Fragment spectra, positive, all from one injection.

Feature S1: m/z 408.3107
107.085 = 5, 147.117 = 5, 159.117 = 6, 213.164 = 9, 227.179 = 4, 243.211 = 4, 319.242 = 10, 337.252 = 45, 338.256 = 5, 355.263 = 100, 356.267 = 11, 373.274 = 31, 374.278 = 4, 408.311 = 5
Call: Tentatively 7alpha-hydroxy-3-oxo-5beta-cholan-24-oate, CC(CCC(=O)O)C1CCC2C3C(O)CC4CC(=O)CCC4(C)C3CCC12C or a related isomer (C24H38O4, [M+NH4]+). Class: Steroids and steroid derivatives. Confidence 0.68. Observed at 5.8 min.
Assigned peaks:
- m/z 408.311 precursor
- m/z 373.274 C24H37O3+ (loss of H2O + NH3)
- m/z 355.263 C24H35O2+ (loss of 2 H2O + NH3)
- m/z 337.252 C24H33O+ (loss of H9NO3)
- m/z 319.242 C24H31+ (loss of H11NO4)
- m/z 243.211 C18H27+ (loss of C6H15NO4)
- m/z 213.164 C16H21+ (loss of C8H21NO4)
- m/z 159.117 C12H15+
- m/z 147.117 C11H15+
- m/z 107.085 C8H11+
Possible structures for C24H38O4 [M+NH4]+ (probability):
- Apocholic acid, CC(CCC(=O)O)C1CCC2=C3CCC4CC(O)CCC4(C)C3CC(O)C21C (30%)
- 7alpha-hydroxy-3-oxo-5beta-cholan-24-oate, CC(CCC(=O)O)C1CCC2C3C(O)CC4CC(=O)CCC4(C)C3CCC12C (12%)
- none of these (58%)

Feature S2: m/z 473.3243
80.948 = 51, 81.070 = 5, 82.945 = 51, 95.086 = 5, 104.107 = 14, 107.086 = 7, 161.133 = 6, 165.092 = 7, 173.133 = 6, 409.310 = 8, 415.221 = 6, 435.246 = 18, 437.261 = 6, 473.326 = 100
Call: Precursor loses CH2O2 + H2O to 409.310. Small ions: 173.133 C13H17+, 165.092 C10H13O2+, 107.086 C8H11+, 104.107 C5H14NO+, 95.086 C7H11+, 81.070 C6H9+. Observed at 5.8 min.

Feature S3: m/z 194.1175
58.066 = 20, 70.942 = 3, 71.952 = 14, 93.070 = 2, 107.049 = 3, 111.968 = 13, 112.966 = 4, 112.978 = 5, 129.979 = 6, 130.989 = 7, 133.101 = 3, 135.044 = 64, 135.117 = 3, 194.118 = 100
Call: Ion C11H16NO2+, likely [M]+ of C11H16NO2; structure open. Confidence 0.80. Observed at 5.8 min.
Assigned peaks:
- m/z 194.118 precursor
- m/z 135.117 C10H15+ (loss of CHNO2)
- m/z 135.044 C8H7O2+ (loss of C3H9N)
- m/z 133.101 C10H13+ (loss of CH3NO2)
- m/z 107.049 C7H7O+ (loss of C4H9NO)
- m/z 58.066 C3H8N+ (loss of C8H8O2)
Possible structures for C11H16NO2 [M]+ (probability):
- (4-carboxyphenyl)methyl-trimethylazanium, C[N+](C)(C)Cc1ccc(C(=O)O)cc1 (48%)
- (3-carboxyphenyl)methyl-trimethylazanium, C[N+](C)(C)Cc1cccc(C(=O)O)c1 (3%)
- none of these (49%)

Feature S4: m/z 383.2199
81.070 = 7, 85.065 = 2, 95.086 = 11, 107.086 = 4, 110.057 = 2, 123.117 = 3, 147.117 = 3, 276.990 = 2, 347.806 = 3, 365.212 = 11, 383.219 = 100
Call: Tentative composition C22H32NaO4+. A better scan would help confirm this. Confidence 0.77. Observed at 5.8 min.
Assigned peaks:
- m/z 383.219 precursor
- m/z 147.117 C11H15+
- m/z 123.117 C9H15+
- m/z 107.086 C8H11+
- m/z 95.086 C7H11+
- m/z 85.065 C5H9O+
- m/z 81.070 C6H9+

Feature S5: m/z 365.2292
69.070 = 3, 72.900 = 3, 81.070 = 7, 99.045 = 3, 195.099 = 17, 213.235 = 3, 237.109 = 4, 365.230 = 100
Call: Tentative composition C19H34NaO5+. Confidence 0.71. Observed at 5.8 min.
Assigned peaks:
- m/z 365.230 precursor
- m/z 237.109 C11H18NaO4+ (loss of C8H16O)
- m/z 195.099 C9H16NaO3+ (loss of C10H18O2)
- m/z 99.045 C5H7O2+
- m/z 81.070 C6H9+
- m/z 69.070 C5H9+

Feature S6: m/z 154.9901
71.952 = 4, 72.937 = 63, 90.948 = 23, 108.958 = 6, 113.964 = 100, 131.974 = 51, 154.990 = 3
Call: Reads as inorganic or metal-containing ion. Confidence 0.80. Observed at 5.9 min.

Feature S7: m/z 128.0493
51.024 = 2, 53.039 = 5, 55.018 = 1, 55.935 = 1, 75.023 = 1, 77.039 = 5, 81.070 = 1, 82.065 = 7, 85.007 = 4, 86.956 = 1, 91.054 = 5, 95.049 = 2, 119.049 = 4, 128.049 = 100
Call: Tentative composition C9H6N+. Observed at 5.9 min.

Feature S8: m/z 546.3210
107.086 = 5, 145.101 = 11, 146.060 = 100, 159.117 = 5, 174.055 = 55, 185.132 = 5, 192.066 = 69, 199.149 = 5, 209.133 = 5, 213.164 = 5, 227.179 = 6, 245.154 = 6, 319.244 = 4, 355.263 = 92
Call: Tentative composition C34H44NO5+. This ion alone may not settle the call. Confidence 0.78. Observed at 5.9 min.
Assigned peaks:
- m/z 355.263 C24H35O2+ (loss of C10H9NO3)
- m/z 245.154 C16H21O2+
- m/z 227.179 C17H23+
- m/z 213.164 C16H21+
- m/z 209.133 C16H17+
- m/z 199.149 C15H19+
- m/z 192.066 C10H10NO3+
- m/z 185.132 C14H17+
- m/z 174.055 C10H8NO2+
- m/z 159.117 C12H15+
- m/z 146.060 C9H8NO+
- m/z 145.101 C11H13+
- m/z 107.086 C8H11+

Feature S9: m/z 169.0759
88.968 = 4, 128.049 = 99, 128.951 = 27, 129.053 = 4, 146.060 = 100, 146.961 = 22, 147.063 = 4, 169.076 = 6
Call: Probably not a sample metabolite as such: calcium adduct ion, CaC5H13N4+. Confidence 0.74. Observed at 5.9 min.

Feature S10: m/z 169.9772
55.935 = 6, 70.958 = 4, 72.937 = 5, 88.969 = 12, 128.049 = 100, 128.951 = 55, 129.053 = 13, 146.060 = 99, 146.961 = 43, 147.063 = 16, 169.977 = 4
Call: Reads as inorganic or metal-containing ion. Confidence 0.80. Observed at 5.9 min.

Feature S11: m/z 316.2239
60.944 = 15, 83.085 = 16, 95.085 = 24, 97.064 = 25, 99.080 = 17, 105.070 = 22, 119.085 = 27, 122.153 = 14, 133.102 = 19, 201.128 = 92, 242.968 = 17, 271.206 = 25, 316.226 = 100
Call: Small ions: 119.085 C9H11+, 105.070 C8H9+, 99.080 C6H11O+, 97.064 C6H9O+, 95.085 C7H11+, 83.085 C6H11+. Observed at 5.9 min.

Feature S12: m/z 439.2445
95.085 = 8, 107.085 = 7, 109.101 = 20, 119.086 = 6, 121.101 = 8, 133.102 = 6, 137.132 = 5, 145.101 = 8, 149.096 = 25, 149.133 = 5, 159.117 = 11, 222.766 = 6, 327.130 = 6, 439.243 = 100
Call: Tentative composition C25H36NaO5+. Confidence 0.54. Observed at 5.9 min.
Assigned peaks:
- m/z 439.243 precursor
- m/z 159.117 C12H15+
- m/z 149.133 C11H17+
- m/z 149.096 C10H13O+
- m/z 145.101 C11H13+
- m/z 137.132 C10H17+
- m/z 133.102 C10H13+
- m/z 121.101 C9H13+
- m/z 119.086 C9H11+
- m/z 109.101 C8H13+
- m/z 107.085 C8H11+
- m/z 95.085 C7H11+

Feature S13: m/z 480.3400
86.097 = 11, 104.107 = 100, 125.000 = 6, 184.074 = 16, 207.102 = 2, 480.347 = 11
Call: Small ions: 104.107 C5H14NO+, 86.097 C5H12N+. Observed at 6.0 min.

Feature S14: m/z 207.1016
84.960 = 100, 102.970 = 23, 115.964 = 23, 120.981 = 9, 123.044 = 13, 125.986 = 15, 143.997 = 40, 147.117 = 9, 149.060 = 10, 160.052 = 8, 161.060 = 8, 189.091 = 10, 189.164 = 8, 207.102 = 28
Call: The ion is C12H15O3+. Much of the strong signal is not assigned to this ion. Observed at 6.0 min.

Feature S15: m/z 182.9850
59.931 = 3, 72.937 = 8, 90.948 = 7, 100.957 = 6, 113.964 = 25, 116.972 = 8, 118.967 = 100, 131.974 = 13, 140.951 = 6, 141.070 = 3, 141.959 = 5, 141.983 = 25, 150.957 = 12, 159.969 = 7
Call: Reads as inorganic or metal-containing ion. Confidence 0.80. Observed at 6.0 min.

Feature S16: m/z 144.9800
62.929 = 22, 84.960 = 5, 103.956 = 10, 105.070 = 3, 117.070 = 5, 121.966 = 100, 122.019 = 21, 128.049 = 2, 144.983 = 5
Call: Reads as inorganic or metal-containing ion. Confidence 0.80. Observed at 6.0 min.

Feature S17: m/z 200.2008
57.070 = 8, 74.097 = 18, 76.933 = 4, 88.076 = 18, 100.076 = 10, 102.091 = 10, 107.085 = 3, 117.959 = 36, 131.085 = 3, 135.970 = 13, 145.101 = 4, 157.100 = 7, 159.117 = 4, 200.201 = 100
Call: The ion is C12H26NO+. A better scan would help confirm this. Observed at 6.0 min.

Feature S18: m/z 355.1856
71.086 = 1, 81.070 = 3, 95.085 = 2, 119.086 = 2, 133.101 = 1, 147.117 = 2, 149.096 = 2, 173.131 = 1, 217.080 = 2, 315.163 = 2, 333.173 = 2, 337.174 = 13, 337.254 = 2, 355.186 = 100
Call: Ranked ion formulas (unconfirmed): C20H32ClOS+ 0.16. Precursor loses H2O to 337.174. Small ions: 149.096 C10H13O+, 147.117 C11H15+, 133.101 C10H13+, 119.086 C9H11+, 95.085 C7H11+, 81.070 C6H9+, 71.086 C5H11+. Observed at 6.0 min.

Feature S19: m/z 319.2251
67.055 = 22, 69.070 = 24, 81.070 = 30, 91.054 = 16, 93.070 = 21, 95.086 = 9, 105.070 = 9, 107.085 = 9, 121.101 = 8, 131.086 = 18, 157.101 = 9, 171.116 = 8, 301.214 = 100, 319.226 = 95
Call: The ion is C18H32NaO3+. A better scan would help confirm this. Confidence 0.98. Observed at 6.0 min.
Assigned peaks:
- m/z 319.226 precursor
- m/z 301.214 C18H30NaO2+ (loss of H2O)
- m/z 171.116 C13H15+ (loss of C5H17NaO3)
- m/z 157.101 C12H13+ (loss of C6H19NaO3)
- m/z 131.086 C10H11+ (loss of C8H21NaO3)
- m/z 121.101 C9H13+ (loss of C9H19NaO3)
- m/z 107.085 C8H11+
- m/z 105.070 C8H9+
- m/z 95.086 C7H11+
- m/z 93.070 C7H9+
- m/z 91.054 C7H7+
- m/z 81.070 C6H9+
- m/z 69.070 C5H9+
- m/z 67.055 C5H7+

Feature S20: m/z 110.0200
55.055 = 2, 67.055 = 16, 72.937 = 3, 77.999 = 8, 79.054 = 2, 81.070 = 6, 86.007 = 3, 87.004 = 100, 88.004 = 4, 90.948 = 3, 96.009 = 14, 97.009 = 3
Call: No confident match or formula. Observed at 6.1 min.

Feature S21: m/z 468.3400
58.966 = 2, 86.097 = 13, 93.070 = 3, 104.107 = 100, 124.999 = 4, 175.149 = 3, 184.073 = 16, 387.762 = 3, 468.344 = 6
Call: Small ions: 104.107 C5H14NO+, 86.097 C5H12N+. Observed at 6.1 min.

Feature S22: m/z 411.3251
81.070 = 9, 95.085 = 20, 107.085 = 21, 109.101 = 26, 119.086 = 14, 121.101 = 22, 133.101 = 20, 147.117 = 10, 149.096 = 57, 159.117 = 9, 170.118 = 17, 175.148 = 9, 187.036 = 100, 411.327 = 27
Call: The ion is C28H43O2+. A better scan would help confirm this. Confidence 0.94. Observed at 6.1 min.
Assigned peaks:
- m/z 411.327 precursor
- m/z 175.148 C13H19+
- m/z 159.117 C12H15+
- m/z 149.096 C10H13O+
- m/z 147.117 C11H15+
- m/z 133.101 C10H13+
- m/z 121.101 C9H13+
- m/z 119.086 C9H11+
- m/z 109.101 C8H13+
- m/z 107.085 C8H11+
- m/z 95.085 C7H11+
- m/z 81.070 C6H9+

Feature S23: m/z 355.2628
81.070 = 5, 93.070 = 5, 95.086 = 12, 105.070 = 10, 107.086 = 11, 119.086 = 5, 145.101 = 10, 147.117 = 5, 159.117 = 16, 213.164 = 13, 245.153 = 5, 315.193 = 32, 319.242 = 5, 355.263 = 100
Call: Ion C24H35O2+, likely [M+H-2H2O]+ of C24H38O4; structure open. Class: Steroids and steroid derivatives. Confidence 0.86. Observed at 6.2 min.
Assigned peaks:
- m/z 355.263 precursor
- m/z 319.242 C24H31+ (loss of 2 H2O)
- m/z 245.153 C16H21O2+ (loss of C8H14)
- m/z 213.164 C16H21+ (loss of C8H14O2)
- m/z 159.117 C12H15+ (loss of C12H20O2)
- m/z 147.117 C11H15+
- m/z 145.101 C11H13+
- m/z 119.086 C9H11+
- m/z 107.086 C8H11+
- m/z 105.070 C8H9+
- m/z 95.086 C7H11+
- m/z 93.070 C7H9+
- m/z 81.070 C6H9+

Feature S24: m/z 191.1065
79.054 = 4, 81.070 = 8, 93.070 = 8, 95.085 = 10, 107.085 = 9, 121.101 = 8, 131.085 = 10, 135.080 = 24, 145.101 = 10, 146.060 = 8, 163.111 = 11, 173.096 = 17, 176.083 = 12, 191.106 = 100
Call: The ion is C12H15O2+. A better scan would help confirm this. Confidence 0.98. Observed at 6.2 min.
Assigned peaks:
- m/z 191.106 precursor
- m/z 176.083 C11H12O2+•
- m/z 173.096 C12H13O+ (loss of H2O)
- m/z 163.111 C11H15O+ (loss of CO)
- m/z 145.101 C11H13+ (loss of CH2O2)
- m/z 135.080 C9H11O+ (loss of C3H4O)
- m/z 131.085 C10H11+ (loss of C2H4O2)
- m/z 121.101 C9H13+ (loss of C3H2O2)
- m/z 107.085 C8H11+ (loss of C4H4O2)
- m/z 95.085 C7H11+ (loss of C5H4O2)
- m/z 93.070 C7H9+ (loss of C5H6O2)
- m/z 81.070 C6H9+ (loss of C6H6O2)
- m/z 79.054 C6H7+ (loss of C6H8O2)

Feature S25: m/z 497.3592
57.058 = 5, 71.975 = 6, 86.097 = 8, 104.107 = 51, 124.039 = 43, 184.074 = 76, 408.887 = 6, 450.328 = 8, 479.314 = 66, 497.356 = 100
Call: Small ions: 124.039 C6H6NO2+, 104.107 C5H14NO+, 86.097 C5H12N+. Observed at 6.2 min.

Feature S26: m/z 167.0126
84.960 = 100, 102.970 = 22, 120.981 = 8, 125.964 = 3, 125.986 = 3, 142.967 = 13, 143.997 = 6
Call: Reads as inorganic or metal-containing ion. Confidence 0.80. Observed at 6.3 min.

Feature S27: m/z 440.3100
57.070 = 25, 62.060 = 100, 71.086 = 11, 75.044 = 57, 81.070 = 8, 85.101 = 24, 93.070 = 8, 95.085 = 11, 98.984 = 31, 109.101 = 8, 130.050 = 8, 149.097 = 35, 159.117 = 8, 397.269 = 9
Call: Small ions: 159.117 C12H15+, 149.097 C10H13O+, 130.050 C5H8NO3+, 109.101 C8H13+, 95.085 C7H11+, 93.070 C7H9+, 85.101 C6H13+, 81.070 C6H9+, 75.044 C3H7O2+, 71.086 C5H11+, 62.060 C2H8NO+, 57.070 C4H9+. Observed at 6.3 min.

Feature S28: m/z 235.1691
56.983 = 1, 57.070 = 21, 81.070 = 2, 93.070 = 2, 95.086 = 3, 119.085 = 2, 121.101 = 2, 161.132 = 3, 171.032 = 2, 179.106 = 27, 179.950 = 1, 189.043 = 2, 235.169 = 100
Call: [M+H]+ of C15H22O2, probably 3,5-Ditert-butyl-4-hydroxybenzaldehyde, CC(C)(C)c1cc(C=O)cc(C(C)(C)C)c1O. Confidence 0.85. Observed at 6.3 min.
Assigned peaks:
- m/z 235.169 precursor
- m/z 179.106 C11H15O2+ (*c1cc(C=O)cc(C(C)(C)C)c1O)
- m/z 161.132 C12H17+ (loss of C3H6O2)
- m/z 121.101 C9H13+ (loss of C6H10O2)
- m/z 119.085 C9H11+ (loss of C6H12O2)
- m/z 95.086 C7H11+ (loss of C8H12O2)
- m/z 93.070 C7H9+ (loss of C8H14O2)
- m/z 81.070 C6H9+ (loss of C9H14O2)
- m/z 57.070 C4H9+ (*C(C)(C)C)
Possible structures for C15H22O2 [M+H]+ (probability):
- 3,5-Ditert-butyl-4-hydroxybenzaldehyde, CC(C)(C)c1cc(C=O)cc(C(C)(C)C)c1O (85%)
- 3,5-Di-tert-butylsalicylaldehyde, CC(C)(C)c1cc(C=O)c(O)c(C(C)(C)C)c1 (6%)
- none of these (9%)

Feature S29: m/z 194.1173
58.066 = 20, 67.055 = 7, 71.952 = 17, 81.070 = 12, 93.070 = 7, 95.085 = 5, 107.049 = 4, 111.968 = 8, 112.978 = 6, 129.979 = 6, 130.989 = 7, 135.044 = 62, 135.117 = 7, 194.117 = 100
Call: Ion C11H16NO2+, likely [M]+ of C11H16NO2; structure open. Confidence 0.78. Observed at 6.3 min.
Assigned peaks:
- m/z 194.117 precursor
- m/z 135.117 C10H15+ (loss of CHNO2)
- m/z 135.044 C8H7O2+ (loss of C3H9N)
- m/z 107.049 C7H7O+ (loss of C4H9NO)
- m/z 95.085 C7H11+ (loss of C4H5NO2)
- m/z 93.070 C7H9+ (loss of C4H7NO2)
- m/z 81.070 C6H9+ (loss of C5H7NO2)
- m/z 67.055 C5H7+ (loss of C6H9NO2)
- m/z 58.066 C3H8N+ (loss of C8H8O2)
Possible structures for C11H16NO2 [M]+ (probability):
- (4-carboxyphenyl)methyl-trimethylazanium, C[N+](C)(C)Cc1ccc(C(=O)O)cc1 (48%)
- (3-carboxyphenyl)methyl-trimethylazanium, C[N+](C)(C)Cc1cccc(C(=O)O)c1 (3%)
- none of these (49%)

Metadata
Organism or sample type: Homo sapiens
MS platform: Q Exactive
Study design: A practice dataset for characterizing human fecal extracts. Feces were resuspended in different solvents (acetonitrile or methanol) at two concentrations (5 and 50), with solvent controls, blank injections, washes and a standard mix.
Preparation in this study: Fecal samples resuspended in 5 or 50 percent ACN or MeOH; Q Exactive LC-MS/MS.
Extract: 5% acetonitrile
Material: feces
Study: Fecal characterization test dataset
